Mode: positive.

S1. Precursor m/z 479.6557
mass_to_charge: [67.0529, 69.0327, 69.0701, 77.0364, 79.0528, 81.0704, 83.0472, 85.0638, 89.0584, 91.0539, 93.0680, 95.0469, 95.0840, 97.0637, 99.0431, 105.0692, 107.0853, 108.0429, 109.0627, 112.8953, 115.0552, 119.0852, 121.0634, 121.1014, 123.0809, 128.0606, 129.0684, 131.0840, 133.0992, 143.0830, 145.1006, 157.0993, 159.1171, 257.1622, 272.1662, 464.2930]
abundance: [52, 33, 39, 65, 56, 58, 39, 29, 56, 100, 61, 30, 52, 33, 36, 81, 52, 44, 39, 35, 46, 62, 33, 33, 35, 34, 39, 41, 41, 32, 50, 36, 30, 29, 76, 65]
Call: Low-mass fragments fit 159.1171 C12H15+, 123.0809 C8H11O+, 121.1014 C9H13+, 119.0852 C9H11+, 107.0853 C8H11+, 91.0539 C7H7+, 81.0704 C6H9+, 69.0701 C5H9+. Commonly read as 91.0539 (benzyl or tropylium), though other structures fit. tR 7.4 min.

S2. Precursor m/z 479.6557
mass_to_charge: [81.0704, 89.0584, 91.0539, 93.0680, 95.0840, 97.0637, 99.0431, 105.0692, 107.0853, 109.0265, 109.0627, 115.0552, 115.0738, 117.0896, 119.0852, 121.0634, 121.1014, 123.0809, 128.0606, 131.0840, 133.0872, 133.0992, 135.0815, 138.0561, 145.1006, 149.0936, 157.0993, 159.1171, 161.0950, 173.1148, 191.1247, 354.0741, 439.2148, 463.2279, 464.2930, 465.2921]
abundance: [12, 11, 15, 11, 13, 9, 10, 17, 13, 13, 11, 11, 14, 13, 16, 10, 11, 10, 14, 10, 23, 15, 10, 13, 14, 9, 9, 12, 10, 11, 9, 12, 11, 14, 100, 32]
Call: Low-mass fragments fit 159.1171 C12H15+, 123.0809 C8H11O+, 121.1014 C9H13+, 119.0852 C9H11+, 107.0853 C8H11+, 91.0539 C7H7+, 81.0704 C6H9+. Commonly read as 91.0539 (benzyl or tropylium), though other structures fit. tR 7.4 min.

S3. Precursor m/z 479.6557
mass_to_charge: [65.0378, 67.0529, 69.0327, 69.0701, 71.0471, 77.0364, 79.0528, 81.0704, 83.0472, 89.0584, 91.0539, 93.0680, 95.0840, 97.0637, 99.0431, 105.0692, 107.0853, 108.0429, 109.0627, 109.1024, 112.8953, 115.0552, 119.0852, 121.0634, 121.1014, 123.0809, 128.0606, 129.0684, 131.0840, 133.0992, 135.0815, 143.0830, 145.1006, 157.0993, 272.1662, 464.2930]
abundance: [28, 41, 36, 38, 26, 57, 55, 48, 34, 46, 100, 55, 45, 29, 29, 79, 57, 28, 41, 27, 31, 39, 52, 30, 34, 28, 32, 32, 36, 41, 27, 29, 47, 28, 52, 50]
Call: Low-mass fragments fit 123.0809 C8H11O+, 121.1014 C9H13+, 119.0852 C9H11+, 107.0853 C8H11+, 91.0539 C7H7+, 81.0704 C6H9+, 69.0701 C5H9+. Commonly read as 91.0539 (benzyl or tropylium), though other structures fit. tR 7.4 min.

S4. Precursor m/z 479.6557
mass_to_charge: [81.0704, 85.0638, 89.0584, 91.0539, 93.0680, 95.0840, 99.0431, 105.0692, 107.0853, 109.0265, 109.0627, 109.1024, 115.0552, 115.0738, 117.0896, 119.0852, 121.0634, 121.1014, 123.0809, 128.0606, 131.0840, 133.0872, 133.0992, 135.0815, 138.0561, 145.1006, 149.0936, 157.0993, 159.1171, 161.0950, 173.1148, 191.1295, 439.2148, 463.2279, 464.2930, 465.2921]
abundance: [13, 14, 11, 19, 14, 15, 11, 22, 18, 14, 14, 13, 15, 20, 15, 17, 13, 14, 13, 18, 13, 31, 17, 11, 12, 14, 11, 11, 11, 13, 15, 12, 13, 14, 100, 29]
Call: Low-mass fragments fit 159.1171 C12H15+, 123.0809 C8H11O+, 121.1014 C9H13+, 119.0852 C9H11+, 107.0853 C8H11+, 91.0539 C7H7+, 81.0704 C6H9+. Commonly read as 91.0539 (benzyl or tropylium), though other structures fit. tR 7.4 min.

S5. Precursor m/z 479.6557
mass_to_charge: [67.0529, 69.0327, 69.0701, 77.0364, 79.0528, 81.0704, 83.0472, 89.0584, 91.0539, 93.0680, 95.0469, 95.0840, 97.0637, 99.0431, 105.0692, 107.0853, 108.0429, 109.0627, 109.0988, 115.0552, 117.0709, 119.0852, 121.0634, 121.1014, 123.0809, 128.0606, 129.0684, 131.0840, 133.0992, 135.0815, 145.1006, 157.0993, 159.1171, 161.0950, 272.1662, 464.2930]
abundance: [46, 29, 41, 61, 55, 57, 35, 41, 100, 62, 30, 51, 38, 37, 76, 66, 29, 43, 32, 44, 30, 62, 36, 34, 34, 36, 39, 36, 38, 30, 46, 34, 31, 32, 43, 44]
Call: Low-mass fragments fit 159.1171 C12H15+, 123.0809 C8H11O+, 121.1014 C9H13+, 119.0852 C9H11+, 107.0853 C8H11+, 91.0539 C7H7+, 81.0704 C6H9+, 69.0701 C5H9+. Commonly read as 91.0539 (benzyl or tropylium), though other structures fit. tR 7.4 min.

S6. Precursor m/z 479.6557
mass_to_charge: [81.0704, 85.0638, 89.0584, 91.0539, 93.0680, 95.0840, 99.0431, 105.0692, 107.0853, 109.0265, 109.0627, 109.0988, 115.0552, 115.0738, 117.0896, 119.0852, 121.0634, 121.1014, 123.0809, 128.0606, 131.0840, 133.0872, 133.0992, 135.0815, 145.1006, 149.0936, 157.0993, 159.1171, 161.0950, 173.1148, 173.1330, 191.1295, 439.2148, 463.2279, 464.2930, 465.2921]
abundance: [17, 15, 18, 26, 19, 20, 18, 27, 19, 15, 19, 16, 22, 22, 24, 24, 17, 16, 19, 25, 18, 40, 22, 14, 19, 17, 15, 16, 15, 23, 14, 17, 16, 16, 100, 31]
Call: Low-mass fragments fit 173.1330 C13H17+, 159.1171 C12H15+, 123.0809 C8H11O+, 121.1014 C9H13+, 119.0852 C9H11+, 107.0853 C8H11+, 91.0539 C7H7+, 81.0704 C6H9+. Commonly read as 91.0539 (benzyl or tropylium), though other structures fit. tR 7.4 min.

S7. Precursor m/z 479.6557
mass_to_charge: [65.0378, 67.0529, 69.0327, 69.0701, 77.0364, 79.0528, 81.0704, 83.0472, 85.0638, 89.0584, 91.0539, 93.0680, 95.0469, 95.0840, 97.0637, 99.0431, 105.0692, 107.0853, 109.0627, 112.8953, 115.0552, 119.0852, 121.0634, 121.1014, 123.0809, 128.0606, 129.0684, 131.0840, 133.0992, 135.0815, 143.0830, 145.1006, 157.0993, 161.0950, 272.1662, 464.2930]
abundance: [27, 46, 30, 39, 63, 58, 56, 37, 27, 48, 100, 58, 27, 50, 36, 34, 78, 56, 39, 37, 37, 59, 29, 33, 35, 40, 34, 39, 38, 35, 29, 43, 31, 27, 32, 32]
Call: Low-mass fragments fit 123.0809 C8H11O+, 121.1014 C9H13+, 119.0852 C9H11+, 107.0853 C8H11+, 91.0539 C7H7+, 81.0704 C6H9+, 69.0701 C5H9+. Commonly read as 91.0539 (benzyl or tropylium), though other structures fit. tR 7.4 min.

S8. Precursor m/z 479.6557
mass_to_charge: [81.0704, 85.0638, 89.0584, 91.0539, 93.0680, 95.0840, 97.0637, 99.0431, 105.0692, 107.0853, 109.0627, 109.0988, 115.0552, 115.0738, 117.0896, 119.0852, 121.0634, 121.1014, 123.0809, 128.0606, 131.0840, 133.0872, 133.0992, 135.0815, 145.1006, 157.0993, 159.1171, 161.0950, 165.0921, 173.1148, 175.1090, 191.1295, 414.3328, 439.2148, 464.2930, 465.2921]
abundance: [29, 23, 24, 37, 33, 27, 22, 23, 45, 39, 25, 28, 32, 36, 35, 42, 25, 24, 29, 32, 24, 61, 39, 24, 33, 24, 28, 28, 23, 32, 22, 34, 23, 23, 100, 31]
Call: Low-mass fragments fit 159.1171 C12H15+, 123.0809 C8H11O+, 121.1014 C9H13+, 119.0852 C9H11+, 107.0853 C8H11+, 91.0539 C7H7+, 81.0704 C6H9+. Commonly read as 91.0539 (benzyl or tropylium), though other structures fit. tR 7.4 min.

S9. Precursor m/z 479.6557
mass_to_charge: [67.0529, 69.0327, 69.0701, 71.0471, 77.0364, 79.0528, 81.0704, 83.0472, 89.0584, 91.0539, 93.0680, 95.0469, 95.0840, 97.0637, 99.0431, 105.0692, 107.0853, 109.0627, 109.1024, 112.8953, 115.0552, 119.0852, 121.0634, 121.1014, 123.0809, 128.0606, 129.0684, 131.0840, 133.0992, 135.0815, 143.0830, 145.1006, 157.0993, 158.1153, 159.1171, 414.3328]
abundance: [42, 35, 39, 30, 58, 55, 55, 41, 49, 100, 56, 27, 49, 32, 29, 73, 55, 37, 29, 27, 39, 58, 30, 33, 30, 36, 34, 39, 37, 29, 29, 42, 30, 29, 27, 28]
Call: Low-mass fragments fit 159.1171 C12H15+, 123.0809 C8H11O+, 121.1014 C9H13+, 119.0852 C9H11+, 107.0853 C8H11+, 91.0539 C7H7+, 81.0704 C6H9+, 69.0701 C5H9+. Commonly read as 91.0539 (benzyl or tropylium), though other structures fit. tR 7.4 min.

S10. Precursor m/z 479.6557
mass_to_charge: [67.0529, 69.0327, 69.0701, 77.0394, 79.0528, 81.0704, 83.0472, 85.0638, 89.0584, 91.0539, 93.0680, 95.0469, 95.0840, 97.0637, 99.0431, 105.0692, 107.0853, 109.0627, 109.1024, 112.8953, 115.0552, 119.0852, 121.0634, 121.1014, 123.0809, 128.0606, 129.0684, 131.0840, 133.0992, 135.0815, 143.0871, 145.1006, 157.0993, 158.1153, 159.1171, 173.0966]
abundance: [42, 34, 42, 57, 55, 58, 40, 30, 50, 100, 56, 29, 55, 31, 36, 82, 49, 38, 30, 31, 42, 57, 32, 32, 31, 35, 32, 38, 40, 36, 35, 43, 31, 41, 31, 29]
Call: Low-mass fragments fit 159.1171 C12H15+, 123.0809 C8H11O+, 121.1014 C9H13+, 119.0852 C9H11+, 107.0853 C8H11+, 91.0539 C7H7+, 81.0704 C6H9+, 69.0701 C5H9+. Commonly read as 91.0539 (benzyl or tropylium), though other structures fit. tR 7.4 min.

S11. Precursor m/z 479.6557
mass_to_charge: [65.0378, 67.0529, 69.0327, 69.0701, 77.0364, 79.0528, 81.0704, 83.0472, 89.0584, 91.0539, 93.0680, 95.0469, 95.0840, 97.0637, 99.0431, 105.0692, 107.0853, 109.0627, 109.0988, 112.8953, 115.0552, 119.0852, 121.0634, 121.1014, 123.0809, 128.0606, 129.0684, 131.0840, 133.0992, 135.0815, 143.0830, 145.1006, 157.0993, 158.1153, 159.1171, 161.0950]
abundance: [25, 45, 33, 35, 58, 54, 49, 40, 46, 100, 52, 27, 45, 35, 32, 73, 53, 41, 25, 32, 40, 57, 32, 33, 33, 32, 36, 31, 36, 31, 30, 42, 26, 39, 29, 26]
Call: Low-mass fragments fit 159.1171 C12H15+, 123.0809 C8H11O+, 121.1014 C9H13+, 119.0852 C9H11+, 107.0853 C8H11+, 91.0539 C7H7+, 81.0704 C6H9+, 69.0701 C5H9+. Commonly read as 91.0539 (benzyl or tropylium), though other structures fit. tR 7.4 min.

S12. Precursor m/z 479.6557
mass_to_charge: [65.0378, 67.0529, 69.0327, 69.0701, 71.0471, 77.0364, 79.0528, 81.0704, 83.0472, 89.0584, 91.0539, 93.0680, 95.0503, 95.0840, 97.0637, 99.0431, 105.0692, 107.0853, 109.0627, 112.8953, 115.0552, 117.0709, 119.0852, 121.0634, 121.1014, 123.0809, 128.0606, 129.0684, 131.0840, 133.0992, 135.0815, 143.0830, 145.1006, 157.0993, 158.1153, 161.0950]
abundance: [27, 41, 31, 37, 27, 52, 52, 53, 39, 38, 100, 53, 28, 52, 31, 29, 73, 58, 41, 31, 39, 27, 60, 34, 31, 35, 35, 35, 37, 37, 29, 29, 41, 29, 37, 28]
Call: Low-mass fragments fit 123.0809 C8H11O+, 121.1014 C9H13+, 119.0852 C9H11+, 107.0853 C8H11+, 91.0539 C7H7+, 81.0704 C6H9+, 69.0701 C5H9+. Commonly read as 91.0539 (benzyl or tropylium), though other structures fit. tR 7.5 min.

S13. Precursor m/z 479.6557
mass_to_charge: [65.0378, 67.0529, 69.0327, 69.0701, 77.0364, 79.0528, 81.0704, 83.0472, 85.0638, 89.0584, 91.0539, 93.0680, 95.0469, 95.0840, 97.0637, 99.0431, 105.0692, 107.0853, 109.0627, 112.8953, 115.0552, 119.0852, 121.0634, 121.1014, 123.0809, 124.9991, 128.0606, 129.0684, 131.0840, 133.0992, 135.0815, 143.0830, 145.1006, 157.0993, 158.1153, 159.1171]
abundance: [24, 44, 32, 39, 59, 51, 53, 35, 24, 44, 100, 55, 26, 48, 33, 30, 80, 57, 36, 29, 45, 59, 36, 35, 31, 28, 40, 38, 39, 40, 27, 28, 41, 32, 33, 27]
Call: Low-mass fragments fit 159.1171 C12H15+, 123.0809 C8H11O+, 121.1014 C9H13+, 119.0852 C9H11+, 107.0853 C8H11+, 91.0539 C7H7+, 81.0704 C6H9+, 69.0701 C5H9+. Commonly read as 91.0539 (benzyl or tropylium), though other structures fit. tR 7.5 min.

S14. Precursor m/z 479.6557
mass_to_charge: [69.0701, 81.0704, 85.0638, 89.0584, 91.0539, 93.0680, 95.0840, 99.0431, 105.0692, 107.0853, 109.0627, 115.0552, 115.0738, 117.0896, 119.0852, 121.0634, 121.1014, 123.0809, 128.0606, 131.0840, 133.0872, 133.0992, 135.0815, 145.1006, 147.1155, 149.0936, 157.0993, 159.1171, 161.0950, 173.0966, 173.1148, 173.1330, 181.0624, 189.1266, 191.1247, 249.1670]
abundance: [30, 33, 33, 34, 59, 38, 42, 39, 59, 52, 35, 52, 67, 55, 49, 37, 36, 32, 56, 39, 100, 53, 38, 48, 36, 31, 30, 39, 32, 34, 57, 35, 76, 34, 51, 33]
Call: Low-mass fragments fit 173.1330 C13H17+, 159.1171 C12H15+, 123.0809 C8H11O+, 121.1014 C9H13+, 119.0852 C9H11+, 107.0853 C8H11+, 91.0539 C7H7+, 81.0704 C6H9+, 69.0701 C5H9+. Commonly read as 91.0539 (benzyl or tropylium), though other structures fit. tR 7.5 min.

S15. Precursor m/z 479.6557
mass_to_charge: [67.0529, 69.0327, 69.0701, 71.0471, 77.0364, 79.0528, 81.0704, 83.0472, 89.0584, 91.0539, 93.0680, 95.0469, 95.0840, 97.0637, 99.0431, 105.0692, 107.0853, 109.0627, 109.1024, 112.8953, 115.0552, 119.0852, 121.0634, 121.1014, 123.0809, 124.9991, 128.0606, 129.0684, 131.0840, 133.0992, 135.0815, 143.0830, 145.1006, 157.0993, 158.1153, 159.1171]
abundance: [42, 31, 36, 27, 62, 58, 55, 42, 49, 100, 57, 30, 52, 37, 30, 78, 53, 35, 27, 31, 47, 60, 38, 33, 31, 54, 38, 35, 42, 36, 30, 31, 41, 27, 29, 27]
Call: Low-mass fragments fit 159.1171 C12H15+, 123.0809 C8H11O+, 121.1014 C9H13+, 119.0852 C9H11+, 107.0853 C8H11+, 91.0539 C7H7+, 81.0704 C6H9+, 69.0701 C5H9+. Commonly read as 91.0539 (benzyl or tropylium), though other structures fit. tR 7.5 min.

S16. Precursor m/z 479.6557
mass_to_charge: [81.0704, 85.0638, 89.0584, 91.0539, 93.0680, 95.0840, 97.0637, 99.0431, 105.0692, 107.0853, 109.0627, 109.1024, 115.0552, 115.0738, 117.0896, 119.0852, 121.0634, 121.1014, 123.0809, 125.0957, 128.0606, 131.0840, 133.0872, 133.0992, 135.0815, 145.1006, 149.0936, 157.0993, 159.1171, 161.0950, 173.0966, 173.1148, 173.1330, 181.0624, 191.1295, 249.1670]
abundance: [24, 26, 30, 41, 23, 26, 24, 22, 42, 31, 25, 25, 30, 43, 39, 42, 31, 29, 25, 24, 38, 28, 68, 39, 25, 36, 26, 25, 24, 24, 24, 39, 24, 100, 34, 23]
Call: Low-mass fragments fit 173.1330 C13H17+, 159.1171 C12H15+, 125.0957 C8H13O+, 123.0809 C8H11O+, 121.1014 C9H13+, 119.0852 C9H11+, 107.0853 C8H11+, 91.0539 C7H7+, 81.0704 C6H9+. Commonly read as 91.0539 (benzyl or tropylium), though other structures fit. tR 7.5 min.

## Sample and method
Source given for the study: Water
This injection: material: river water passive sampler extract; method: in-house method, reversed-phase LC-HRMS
